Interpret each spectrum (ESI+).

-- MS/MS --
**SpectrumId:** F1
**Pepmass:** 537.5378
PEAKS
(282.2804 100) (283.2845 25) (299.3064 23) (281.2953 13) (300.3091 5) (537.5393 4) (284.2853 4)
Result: [M+H]+ of C34H68N2O2; a weak lead is N-[2-(hexadecanoylamino)ethyl]hexadecanamide, CCCCCCCCCCCCCCCC(=O)NCCNC(=O)CCCCCCCCCCCCCCC or something close to it. RT = 12.0 min.
Assigned peaks: 281.2953 C18H37N2+; 282.2804 C18H36NO+; 299.3064 C18H39N2O+; 537.5393 precursor
Structure candidates for C34H68N2O2 [M+H]+, most likely first: 68% N-[2-(hexadecanoylamino)ethyl]hexadecanamide, CCCCCCCCCCCCCCCC(=O)NCCNC(=O)CCCCCCCCCCCCCCC; 32% none of these

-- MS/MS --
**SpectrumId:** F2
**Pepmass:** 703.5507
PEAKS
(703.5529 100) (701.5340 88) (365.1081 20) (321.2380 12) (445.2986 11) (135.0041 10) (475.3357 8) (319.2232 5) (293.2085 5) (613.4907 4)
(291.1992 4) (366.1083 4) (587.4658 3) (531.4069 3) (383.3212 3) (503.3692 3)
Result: Ion formula probably C41H76NaO7+. RT = 12.1 min

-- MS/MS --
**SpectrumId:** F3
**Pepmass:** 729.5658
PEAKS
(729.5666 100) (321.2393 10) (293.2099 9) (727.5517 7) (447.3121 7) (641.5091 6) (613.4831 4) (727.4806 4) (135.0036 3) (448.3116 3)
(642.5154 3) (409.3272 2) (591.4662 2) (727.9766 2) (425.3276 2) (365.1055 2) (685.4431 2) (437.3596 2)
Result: Ion formula probably C43H78NaO7+. RT = 12.2 min.
Assigned peaks: 425.3276 C25H45O5+; 447.3121 C27H43O5+; 591.4662 C36H63O6+ (loss of C7H15NaO); 613.4831 C37H66NaO5+ (loss of C6H12O2); 729.5666 precursor

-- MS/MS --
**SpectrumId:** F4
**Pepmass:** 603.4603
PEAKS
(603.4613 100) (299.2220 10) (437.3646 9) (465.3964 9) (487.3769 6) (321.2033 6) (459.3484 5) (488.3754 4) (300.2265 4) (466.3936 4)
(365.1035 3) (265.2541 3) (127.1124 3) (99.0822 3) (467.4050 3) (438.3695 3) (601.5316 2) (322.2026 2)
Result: Ion formula probably C35H64NaO6+. RT = 11.8 min.
Assigned peaks: 127.1124 C8H15O+; 265.2541 C18H33O+; 299.2220 C17H31O4+; 437.3646 C27H49O4+ (loss of C8H15NaO2); 459.3484 C27H48NaO4+ (loss of C8H16O2); 465.3964 C29H53O4+ (loss of C6H11NaO2); 487.3769 C29H52NaO4+ (loss of C6H12O2); 603.4613 precursor

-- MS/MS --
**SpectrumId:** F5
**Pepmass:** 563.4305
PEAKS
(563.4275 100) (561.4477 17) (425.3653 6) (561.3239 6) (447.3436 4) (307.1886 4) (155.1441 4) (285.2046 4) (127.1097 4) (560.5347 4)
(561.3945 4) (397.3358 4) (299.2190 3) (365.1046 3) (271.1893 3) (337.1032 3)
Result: The ion is C32H60NaO6+. This scan alone may not settle the call. RT = 11.5 min

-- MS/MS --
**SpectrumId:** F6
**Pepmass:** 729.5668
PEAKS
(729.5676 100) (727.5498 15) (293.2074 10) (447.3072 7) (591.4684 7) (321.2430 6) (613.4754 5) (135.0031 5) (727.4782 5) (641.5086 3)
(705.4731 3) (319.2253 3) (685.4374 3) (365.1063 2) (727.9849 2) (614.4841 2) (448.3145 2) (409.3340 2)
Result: Ion formula probably C43H78NaO7+. This scan alone may not settle the call. RT = 12.2 min

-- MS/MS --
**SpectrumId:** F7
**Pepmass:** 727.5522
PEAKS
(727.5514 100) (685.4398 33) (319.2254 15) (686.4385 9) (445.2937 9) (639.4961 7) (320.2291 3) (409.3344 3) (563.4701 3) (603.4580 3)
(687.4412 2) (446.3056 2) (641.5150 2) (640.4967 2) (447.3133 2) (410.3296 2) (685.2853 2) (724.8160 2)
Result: Ion formula probably C43H76NaO7+. RT = 11.9 min

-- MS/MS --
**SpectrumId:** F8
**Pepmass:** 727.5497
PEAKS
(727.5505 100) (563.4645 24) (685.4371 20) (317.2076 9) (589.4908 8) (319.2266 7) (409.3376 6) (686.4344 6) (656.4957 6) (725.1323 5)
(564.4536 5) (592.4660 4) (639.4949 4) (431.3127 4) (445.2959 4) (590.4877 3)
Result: Ion formula probably C43H76NaO7+. RT = 12.0 min.
Assigned peaks: 317.2076 C18H30NaO3+; 589.4908 C39H66NaO2+ (loss of C4H10O5); 727.5505 precursor

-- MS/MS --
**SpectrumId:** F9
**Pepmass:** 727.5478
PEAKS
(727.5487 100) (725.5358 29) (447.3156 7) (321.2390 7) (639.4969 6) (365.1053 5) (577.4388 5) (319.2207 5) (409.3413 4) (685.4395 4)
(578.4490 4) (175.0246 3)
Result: Ion formula probably C43H76NaO7+. This scan alone may not settle the call. RT = 11.7 min

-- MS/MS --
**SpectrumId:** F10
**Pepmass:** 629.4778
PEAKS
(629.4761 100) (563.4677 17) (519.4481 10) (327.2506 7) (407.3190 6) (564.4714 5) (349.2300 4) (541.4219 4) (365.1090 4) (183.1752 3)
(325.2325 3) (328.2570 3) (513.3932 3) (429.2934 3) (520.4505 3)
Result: Ion formula probably C37H66NaO6+. RT = 11.9 min.
Assigned peaks: 183.1752 C12H23O+; 325.2325 C17H34NaO4+; 407.3190 C25H43O4+; 429.2934 C25H42NaO4+; 513.3932 C31H54NaO4+ (loss of C6H12O2); 629.4761 precursor

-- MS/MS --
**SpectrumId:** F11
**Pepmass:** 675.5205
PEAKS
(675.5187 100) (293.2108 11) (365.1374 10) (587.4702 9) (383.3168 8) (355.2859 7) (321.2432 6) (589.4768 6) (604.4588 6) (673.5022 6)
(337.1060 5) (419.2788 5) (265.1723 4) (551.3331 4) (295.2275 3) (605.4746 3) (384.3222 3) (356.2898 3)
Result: Ion formula probably C39H72NaO7+. RT = 11.8 min.
Assigned peaks: 295.2275 C18H31O3+; 321.2432 C20H33O3+; 355.2859 C21H39O4+; 383.3168 C23H43O4+; 419.2788 C23H40NaO5+; 587.4702 C37H63O5+ (loss of C2H9NaO2); 675.5187 precursor

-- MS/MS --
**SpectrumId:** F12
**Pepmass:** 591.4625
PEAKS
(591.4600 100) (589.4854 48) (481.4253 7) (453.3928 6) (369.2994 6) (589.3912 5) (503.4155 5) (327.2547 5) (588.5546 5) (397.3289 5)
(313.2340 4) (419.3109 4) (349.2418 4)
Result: Ion formula probably C34H64NaO6+. RT = 12.0 min

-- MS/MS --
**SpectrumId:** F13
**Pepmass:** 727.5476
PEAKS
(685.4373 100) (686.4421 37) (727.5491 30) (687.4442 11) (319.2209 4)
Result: Ion formula probably C43H76NaO7+. This scan alone may not settle the call. Some main peaks are unassigned, so the spectrum may be mixed. RT = 11.8 min

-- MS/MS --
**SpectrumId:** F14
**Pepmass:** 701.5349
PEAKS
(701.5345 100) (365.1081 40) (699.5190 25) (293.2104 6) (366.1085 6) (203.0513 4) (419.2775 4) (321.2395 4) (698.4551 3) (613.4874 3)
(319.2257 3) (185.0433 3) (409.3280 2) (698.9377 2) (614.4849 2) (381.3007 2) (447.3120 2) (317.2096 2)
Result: Ion formula probably C41H74NaO7+. This scan alone may not settle the call. RT = 11.6 min

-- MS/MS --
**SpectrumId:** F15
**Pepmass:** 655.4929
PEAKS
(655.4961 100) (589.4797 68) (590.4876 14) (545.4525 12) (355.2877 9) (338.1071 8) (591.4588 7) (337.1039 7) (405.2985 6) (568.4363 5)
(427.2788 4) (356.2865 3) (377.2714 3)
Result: C39H68NaO6+; most likely C39H68O6 as [M+Na]+. No structure assigned. Likely class: Glycerolipids. RT = 12.0 min.
Assigned peaks: 377.2714 C23H37O4+; 427.2788 C25H40NaO4+; 655.4961 precursor

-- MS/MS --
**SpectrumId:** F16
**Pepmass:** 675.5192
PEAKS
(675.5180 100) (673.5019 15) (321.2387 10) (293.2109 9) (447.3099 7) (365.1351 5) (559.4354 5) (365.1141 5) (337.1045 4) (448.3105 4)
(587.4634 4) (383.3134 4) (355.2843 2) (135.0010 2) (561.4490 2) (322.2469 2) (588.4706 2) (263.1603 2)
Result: The ion is C39H72NaO7+. Likely class: Glycerolipids. RT = 11.6 min.
Assigned peaks: 263.1603 C14H24NaO3+; 321.2387 C18H34NaO3+; 447.3099 C25H44NaO5+; 559.4354 C33H60NaO5+ (loss of C6H12O2); 675.5180 precursor

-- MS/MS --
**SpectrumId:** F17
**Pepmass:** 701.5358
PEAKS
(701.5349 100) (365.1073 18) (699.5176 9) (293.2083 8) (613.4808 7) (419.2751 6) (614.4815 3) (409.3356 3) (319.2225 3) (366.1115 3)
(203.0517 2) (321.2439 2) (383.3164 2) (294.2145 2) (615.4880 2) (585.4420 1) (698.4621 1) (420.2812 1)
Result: Ion formula probably C41H74NaO7+. This scan alone may not settle the call. RT = 11.7 min

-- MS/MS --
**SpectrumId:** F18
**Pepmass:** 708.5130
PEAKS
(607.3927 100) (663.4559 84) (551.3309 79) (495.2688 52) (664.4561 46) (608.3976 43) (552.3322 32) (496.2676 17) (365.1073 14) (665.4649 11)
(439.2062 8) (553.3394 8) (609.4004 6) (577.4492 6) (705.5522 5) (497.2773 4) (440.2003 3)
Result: Precursor loses C2H7N to 663.4559. Tentative formulas, best first: C37H75NO9P+ 0.11. RT = 11.8 min

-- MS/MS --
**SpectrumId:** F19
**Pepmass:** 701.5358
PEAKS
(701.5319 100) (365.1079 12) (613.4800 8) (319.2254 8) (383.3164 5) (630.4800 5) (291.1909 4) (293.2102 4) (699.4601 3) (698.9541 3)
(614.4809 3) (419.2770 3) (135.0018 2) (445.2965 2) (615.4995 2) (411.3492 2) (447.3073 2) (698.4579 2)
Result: Ion formula probably C41H74NaO7+. This scan alone may not settle the call. RT = 12.0 min.
Assigned peaks: 291.1909 C16H28NaO3+; 411.3492 C25H47O4+; 701.5319 precursor

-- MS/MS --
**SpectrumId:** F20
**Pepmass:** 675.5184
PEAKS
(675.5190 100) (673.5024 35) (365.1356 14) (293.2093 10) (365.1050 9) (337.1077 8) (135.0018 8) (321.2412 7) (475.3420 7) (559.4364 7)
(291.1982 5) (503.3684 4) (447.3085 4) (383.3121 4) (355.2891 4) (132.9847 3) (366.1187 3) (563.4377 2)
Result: Ion formula probably C39H72NaO7+. This scan alone may not settle the call. RT = 11.6 min

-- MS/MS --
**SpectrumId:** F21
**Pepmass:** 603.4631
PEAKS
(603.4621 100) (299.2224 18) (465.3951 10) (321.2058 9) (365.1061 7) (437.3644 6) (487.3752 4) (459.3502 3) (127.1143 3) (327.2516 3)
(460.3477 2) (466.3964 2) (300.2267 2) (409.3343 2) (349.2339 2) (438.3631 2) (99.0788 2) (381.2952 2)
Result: Ion formula probably C35H64NaO6+. RT = 11.8 min.
Assigned peaks: 299.2224 C17H31O4+; 381.2952 C21H42NaO4+; 409.3343 C25H45O4+ (loss of C10H19NaO2); 437.3644 C27H49O4+ (loss of C8H15NaO2); 487.3752 C29H52NaO4+ (loss of C6H12O2); 603.4621 precursor

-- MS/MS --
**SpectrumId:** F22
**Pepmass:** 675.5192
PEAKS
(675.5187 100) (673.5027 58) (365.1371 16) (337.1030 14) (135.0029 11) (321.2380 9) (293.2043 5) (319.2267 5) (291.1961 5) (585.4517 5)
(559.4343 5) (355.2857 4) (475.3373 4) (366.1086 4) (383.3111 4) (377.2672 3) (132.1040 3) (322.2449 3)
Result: Ion formula probably C39H72NaO7+. This scan alone may not settle the call. RT = 11.5 min

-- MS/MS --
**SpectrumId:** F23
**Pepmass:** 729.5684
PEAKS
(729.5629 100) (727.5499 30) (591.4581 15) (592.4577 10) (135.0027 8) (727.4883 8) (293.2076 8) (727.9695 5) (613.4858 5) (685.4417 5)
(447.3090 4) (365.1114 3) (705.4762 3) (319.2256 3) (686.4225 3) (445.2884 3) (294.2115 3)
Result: Ion formula probably C43H78NaO7+. This scan alone may not settle the call. RT = 12.2 min

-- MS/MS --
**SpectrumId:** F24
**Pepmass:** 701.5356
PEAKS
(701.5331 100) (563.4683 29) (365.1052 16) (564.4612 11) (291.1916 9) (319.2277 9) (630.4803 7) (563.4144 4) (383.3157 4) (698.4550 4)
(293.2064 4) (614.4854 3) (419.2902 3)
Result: Ion formula probably C41H74NaO7+. RT = 12.0 min.
Assigned peaks: 291.1916 C16H28NaO3+; 293.2064 C16H30NaO3+; 319.2277 C20H31O3+; 701.5331 precursor

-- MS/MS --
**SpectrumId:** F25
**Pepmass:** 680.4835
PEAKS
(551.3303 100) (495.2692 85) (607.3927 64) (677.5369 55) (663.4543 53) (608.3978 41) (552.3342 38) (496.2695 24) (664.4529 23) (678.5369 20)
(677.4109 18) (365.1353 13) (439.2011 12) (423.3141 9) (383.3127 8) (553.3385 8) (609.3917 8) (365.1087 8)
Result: Ion formula probably C42H67NO4P+. This scan alone may not settle the call. RT = 11.8 min.
Assigned peaks: 439.2011 C26H32O4P+; 495.2692 C30H40O4P+ (loss of C12H27N); 551.3303 C34H48O4P+ (loss of C8H19N); 607.3927 C38H56O4P+ (loss of C4H11N); 663.4543 C42H64O4P+ (loss of NH3); 664.4529 C41H63NO4P+ (loss of CH4)

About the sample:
Source given for the study: food metagenome
Mass spectrometer: maXis
Sample: material: kefir, home fermented; beverage category: milk_cow; method: C18 RP-UHPLC, positive mode, Bruker maXis Impact; extract: ethanol extraction
Title: GFOP beverage
Keywords: food, beverage
Accession: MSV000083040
